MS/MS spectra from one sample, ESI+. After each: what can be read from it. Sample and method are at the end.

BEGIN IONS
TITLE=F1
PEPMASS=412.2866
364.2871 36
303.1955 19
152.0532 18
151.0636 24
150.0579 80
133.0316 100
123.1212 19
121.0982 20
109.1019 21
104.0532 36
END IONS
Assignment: Likely the lipid FA 18:2 amide of methionine (C23H41NO3S, [M+H]+). RT 8.9 min.

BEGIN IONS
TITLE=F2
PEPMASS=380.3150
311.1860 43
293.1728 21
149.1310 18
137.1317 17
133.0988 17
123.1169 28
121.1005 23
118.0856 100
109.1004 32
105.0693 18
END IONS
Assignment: A weak lead: FA 18:2 amide of valine, C23H41NO3, [M+H]+. Much of the strong signal is not assigned to this ion. RT 9.1 min.

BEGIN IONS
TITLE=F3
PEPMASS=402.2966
402.2961 27 precursor
166.0853 19 C9H12NO2+
138.0914 20 C8H12NO+
122.0740 23
121.0642 100 C8H9O+
120.0805 30 C8H10N+
116.9683 16
115.9593 20
103.0542 21 C8H7+
91.0550 16 C7H7+
END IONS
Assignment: A weak lead: FA 18:2 amide of valine, C23H41NO3, [M+Na]+. Another ion of the same compound would help confirm this. RT 9.1 min.

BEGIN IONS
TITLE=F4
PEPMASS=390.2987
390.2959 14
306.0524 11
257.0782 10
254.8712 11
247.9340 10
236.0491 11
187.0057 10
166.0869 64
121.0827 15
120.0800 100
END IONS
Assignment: Likely formula C24H39NO3 ([M+H]+, ion C24H40NO3+). RT 9.3 min.

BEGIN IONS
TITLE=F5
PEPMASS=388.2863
372.1303 20
340.2843 37 C20H38NO3+ loss of CH4S
166.0861 27 C9H12NO2+
152.0607 16
150.0579 100 C5H12NO2S+
133.0303 95
121.0821 17
120.0800 66 C8H10N+
104.0524 60 C4H10NS+
102.0527 20
END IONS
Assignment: Likely Met-C16:0, CCCCCCCCCCCCCCCC(=O)NC(CCSC)C(=O)O or a close isomer (C21H41NO3S, [M+H]+). Class: Carboxylic acids and derivatives. RT 9.5 min.
Structure candidates for C21H41NO3S [M+H]+, most likely first: 0.47 Met-C16:0, CCCCCCCCCCCCCCCC(=O)NC(CCSC)C(=O)O; 0.53 something else

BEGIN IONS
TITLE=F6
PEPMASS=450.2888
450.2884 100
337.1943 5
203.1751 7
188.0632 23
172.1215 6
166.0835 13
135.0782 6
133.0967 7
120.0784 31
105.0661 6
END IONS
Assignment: Fragments with one fitting formula: 133.0967 C5H13N2O2+. No formula scored well. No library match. RT 9.5 min.

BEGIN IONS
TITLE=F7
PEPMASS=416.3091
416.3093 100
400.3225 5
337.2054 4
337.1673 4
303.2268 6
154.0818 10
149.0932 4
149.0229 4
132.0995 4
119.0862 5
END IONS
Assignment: No formula scored well. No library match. RT 9.5 min.

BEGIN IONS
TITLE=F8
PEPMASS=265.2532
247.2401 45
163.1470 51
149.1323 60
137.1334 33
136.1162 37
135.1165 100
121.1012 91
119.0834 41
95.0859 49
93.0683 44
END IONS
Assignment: Candidate ion formulas, none certain: C18H33O+ (46% of fragment height). Under C18H33O+: assigned ions: 163.1470 C12H19+, 149.1323 C11H17+, 135.1165 C10H15+, 121.1012 C9H13+, 95.0859 C7H11+. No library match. RT 9.7 min.

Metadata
Organism: Homo sapiens
Instrument: maXis
Preparation in this study: C18 reversed-phase LC-MS/MS, positive polarity, maXis instrument.
Clinical group: inflammatory bowel disease
Method: C18 LC-MS/MS, positive mode, maXis
Material: stool
Data set: IBD Biobank Stool Samples - C18-LC-MS/MS Positive Polarity
Tags: Human, IBD, Stool
